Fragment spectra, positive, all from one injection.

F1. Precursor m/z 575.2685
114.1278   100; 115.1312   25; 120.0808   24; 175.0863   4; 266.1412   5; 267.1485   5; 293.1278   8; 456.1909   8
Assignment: Small ions: 120.0808 C8H10N+, 114.1278 C7H16N+. Tentative formulas, best first: C32H39N4O4S+ (86% of fragment height); C28H39N4O9+ (84% of fragment height). Eluted at 5.5 min.

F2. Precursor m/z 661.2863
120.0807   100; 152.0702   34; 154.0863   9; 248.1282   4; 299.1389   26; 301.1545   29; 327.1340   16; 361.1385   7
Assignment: Ion C35H41N4O9+, likely [M+H]+ of C35H40N4O9; structure open. This scan alone may not settle the call. Confidence 0.80. Eluted at 5.8 min.
Peak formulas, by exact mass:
- 120.0807: C8H10N+
- 152.0702: C8H10NO2+
- 154.0863: C8H12NO2+
- 248.1282: C14H18NO3+
- 299.1389: C17H19N2O3+
- 301.1545: C17H21N2O3+
- 327.1340: C18H19N2O4+
- 361.1385: C18H21N2O6+

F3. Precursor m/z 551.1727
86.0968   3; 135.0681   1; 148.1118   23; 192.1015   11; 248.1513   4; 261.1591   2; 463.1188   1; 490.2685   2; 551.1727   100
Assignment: Small ions: 148.1118 C10H14N+, 86.0968 C5H12N+. Tentative formulas, best first: C21H31N2O15+ (86% of fragment height). Eluted at 5.6 min.

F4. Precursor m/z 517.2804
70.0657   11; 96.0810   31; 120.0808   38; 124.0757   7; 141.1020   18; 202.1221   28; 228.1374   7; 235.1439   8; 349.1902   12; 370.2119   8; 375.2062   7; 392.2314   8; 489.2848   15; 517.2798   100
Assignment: Ion C30H37N4O4+, likely [M+H]+ of C30H36N4O4; structure open. Likely class: Carboxylic acids and derivatives. Confidence 0.89. Eluted at 6.6 min.
Peak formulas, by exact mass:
- 70.0657: C4H8N+
- 96.0810: C6H10N+
- 120.0808: C8H10N+
- 124.0757: C7H10NO+
- 141.1020: C7H13N2O+
- 202.1221: C13H16NO+
- 235.1439: C13H19N2O2+
- 349.1902: C22H25N2O2+ loss of C8H12N2O2
- 370.2119: C21H28N3O3+ loss of C9H9NO
- 375.2062: C24H27N2O2+ loss of C6H10N2O2
- 489.2848: C29H37N4O3+ loss of CO
- 517.2798: C30H37N4O4+ precursor

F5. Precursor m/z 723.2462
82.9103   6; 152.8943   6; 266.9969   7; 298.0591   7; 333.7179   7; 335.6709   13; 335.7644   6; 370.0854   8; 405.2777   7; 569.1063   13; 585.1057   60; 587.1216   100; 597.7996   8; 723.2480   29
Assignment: Best ion formula, uncertain: C32H44NaO17+. Confidence 0.57. Eluted at 6.0 min.
Chance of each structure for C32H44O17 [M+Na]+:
- Yadanzioside B, COC(=O)C12OCC34C(CC5C(C)=C(OC6OC(CO)C(O)C(O)C6O)C(=O)C(O)C5(C)C3C(O)C1O)OC(=O)C(OC(=O)CC(C)C)C24, p=0.12
- other, p=0.88
Peak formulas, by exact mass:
- 266.9969: C5H8NaO11+
- 585.1057: C22H26NaO17+ loss of C10H18
- 587.1216: C22H28NaO17+ loss of C10H16
- 723.2480: C32H44NaO17+ precursor

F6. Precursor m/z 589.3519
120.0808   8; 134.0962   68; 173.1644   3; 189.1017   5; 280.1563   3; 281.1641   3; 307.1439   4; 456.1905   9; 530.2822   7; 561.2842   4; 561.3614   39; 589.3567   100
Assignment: Small ions: 134.0962 C9H12N+, 120.0808 C8H10N+. Eluted at 5.5 min.

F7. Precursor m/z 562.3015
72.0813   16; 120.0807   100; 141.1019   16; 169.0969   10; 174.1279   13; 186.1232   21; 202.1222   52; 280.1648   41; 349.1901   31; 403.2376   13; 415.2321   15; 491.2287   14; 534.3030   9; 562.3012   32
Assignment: Ion C31H40N5O5+, likely [M+H]+ of C31H39N5O5; structure open. Confidence 0.74. Eluted at 6.5 min.
Peak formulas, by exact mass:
- 72.0813: C4H10N+
- 120.0807: C8H10N+
- 141.1019: C7H13N2O+
- 169.0969: C8H13N2O2+
- 174.1279: C12H16N+
- 186.1232: C8H16N3O2+
- 202.1222: C13H16NO+
- 280.1648: C14H22N3O3+
- 403.2376: C26H31N2O2+ loss of C5H9N3O3
- 491.2287: C27H31N4O5+ loss of C4H9N
- 562.3012: C31H40N5O5+ precursor

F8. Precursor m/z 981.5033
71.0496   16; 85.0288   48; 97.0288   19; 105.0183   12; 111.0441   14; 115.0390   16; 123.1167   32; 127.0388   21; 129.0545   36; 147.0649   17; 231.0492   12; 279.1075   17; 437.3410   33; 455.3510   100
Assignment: Best ion formula, uncertain: C50H77O19+. This scan alone may not settle the call. Confidence 0.73. Eluted at 6.7 min.
Peak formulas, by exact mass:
- 71.0496: C4H7O+
- 85.0288: C4H5O2+
- 97.0288: C5H5O2+
- 105.0183: C3H5O4+
- 111.0441: C6H7O2+
- 115.0390: C5H7O3+
- 123.1167: C9H15+
- 127.0388: C6H7O3+
- 129.0545: C6H9O3+
- 147.0649: C6H11O4+
- 231.0492: C9H11O7+
- 279.1075: C11H19O8+
- 437.3410: C30H45O2+
- 455.3510: C30H47O3+

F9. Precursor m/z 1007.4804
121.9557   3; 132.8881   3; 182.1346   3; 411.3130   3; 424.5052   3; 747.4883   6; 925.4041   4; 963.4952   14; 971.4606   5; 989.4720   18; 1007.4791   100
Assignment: Best ion formula, uncertain: C49H76NaO20+. Confidence 0.69. Eluted at 6.6 min.
Peak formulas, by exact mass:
- 411.3130: C24H43O5+
- 963.4952: C48H76NaO18+ loss of CO2
- 989.4720: C49H74NaO19+ loss of H2O
- 1007.4791: C49H76NaO20+ precursor

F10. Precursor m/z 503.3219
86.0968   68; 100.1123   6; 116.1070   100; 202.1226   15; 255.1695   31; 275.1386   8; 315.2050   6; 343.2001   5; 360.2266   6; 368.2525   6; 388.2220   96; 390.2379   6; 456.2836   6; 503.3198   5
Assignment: Ion C27H43N4O5+, likely [M+H]+ of C27H42N4O5; structure open. Likely class: Carboxylic acids and derivatives. Confidence 0.72. Eluted at 7.2 min.
Peak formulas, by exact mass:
- 86.0968: C5H12N+
- 100.1123: C6H14N+
- 116.1070: C6H14NO+
- 202.1226: C13H16NO+
- 255.1695: C13H23N2O3+
- 275.1386: C15H19N2O3+
- 388.2220: C21H30N3O4+ loss of C6H13NO
- 390.2379: C21H32N3O4+ loss of C6H11NO
- 503.3198: C27H43N4O5+ precursor

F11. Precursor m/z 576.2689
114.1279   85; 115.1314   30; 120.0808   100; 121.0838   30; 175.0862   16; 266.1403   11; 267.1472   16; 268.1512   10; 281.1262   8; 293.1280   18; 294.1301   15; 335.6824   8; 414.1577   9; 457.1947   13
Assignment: Small ions: 120.0808 C8H10N+, 114.1279 C7H16N+. Eluted at 5.5 min.

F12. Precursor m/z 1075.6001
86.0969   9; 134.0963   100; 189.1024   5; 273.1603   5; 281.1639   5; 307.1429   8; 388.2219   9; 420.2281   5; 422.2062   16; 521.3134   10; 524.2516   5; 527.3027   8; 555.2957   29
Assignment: Small ions: 134.0963 C9H12N+, 86.0969 C5H12N+. Eluted at 5.3 min.

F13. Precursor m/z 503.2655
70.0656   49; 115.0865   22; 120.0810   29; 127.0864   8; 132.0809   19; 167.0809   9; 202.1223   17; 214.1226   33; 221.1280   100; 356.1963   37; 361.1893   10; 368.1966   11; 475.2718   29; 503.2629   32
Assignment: Ion C29H35N4O4+, likely [M+H]+ of C29H34N4O4; structure open. Confidence 0.84. Eluted at 6.0 min.
Peak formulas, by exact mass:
- 70.0656: C4H8N+
- 115.0865: C5H11N2O+
- 120.0810: C8H10N+
- 127.0864: C6H11N2O+
- 132.0809: C9H10N+
- 167.0809: C8H11N2O2+
- 202.1223: C13H16NO+
- 214.1226: C14H16NO+
- 221.1280: C12H17N2O2+
- 356.1963: C20H26N3O3+ loss of C9H9NO
- 368.1966: C21H26N3O3+ loss of C8H9NO
- 475.2718: C28H35N4O3+ loss of CO
- 503.2629: C29H35N4O4+ precursor

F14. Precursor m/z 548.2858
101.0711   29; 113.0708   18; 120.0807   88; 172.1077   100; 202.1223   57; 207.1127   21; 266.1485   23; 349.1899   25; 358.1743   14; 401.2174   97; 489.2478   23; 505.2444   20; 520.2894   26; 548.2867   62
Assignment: Precursor loses CO to 520.2894. Small ions: 172.1077 C7H14N3O2+, 120.0807 C8H10N+, 113.0708 C5H9N2O+, 101.0711 C4H9N2O+. Eluted at 6.5 min.

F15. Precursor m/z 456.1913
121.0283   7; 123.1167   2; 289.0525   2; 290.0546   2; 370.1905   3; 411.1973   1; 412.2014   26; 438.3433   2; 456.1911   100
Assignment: Precursor loses CO2 to 412.2014, C3H2O3 to 370.1905. Small ions: 123.1167 C9H15+. Eluted at 5.6 min.

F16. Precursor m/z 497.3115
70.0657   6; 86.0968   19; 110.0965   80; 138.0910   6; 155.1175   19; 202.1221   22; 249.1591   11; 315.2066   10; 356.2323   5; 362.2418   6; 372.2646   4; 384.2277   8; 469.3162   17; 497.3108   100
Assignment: Precursor loses CO to 469.3162. Small ions: 110.0965 C7H12N+, 86.0968 C5H12N+, 70.0657 C4H8N+. Eluted at 6.9 min.

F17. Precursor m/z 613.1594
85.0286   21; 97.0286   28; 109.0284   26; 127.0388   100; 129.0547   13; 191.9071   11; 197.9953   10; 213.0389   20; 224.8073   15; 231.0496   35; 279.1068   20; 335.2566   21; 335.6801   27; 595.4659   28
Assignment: Small ions: 129.0547 C6H9O3+, 97.0286 C5H5O2+, 85.0286 C4H5O2+. Eluted at 6.9 min.

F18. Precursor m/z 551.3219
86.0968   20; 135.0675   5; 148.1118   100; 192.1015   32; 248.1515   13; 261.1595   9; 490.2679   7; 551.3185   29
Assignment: Small ions: 148.1118 C10H14N+, 86.0968 C5H12N+. Eluted at 5.6 min.

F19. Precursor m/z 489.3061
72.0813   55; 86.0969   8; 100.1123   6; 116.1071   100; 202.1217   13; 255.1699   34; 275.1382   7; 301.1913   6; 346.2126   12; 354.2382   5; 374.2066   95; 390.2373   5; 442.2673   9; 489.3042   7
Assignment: Small ions: 116.1071 C6H14NO+, 100.1123 C6H14N+, 86.0969 C5H12N+, 72.0813 C4H10N+. Eluted at 6.7 min.

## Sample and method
Organism: Ceanothus americanus
Instrument: Orbitrap Fusion
Material: stem
Setting: botanical garden, adult live plants
Title: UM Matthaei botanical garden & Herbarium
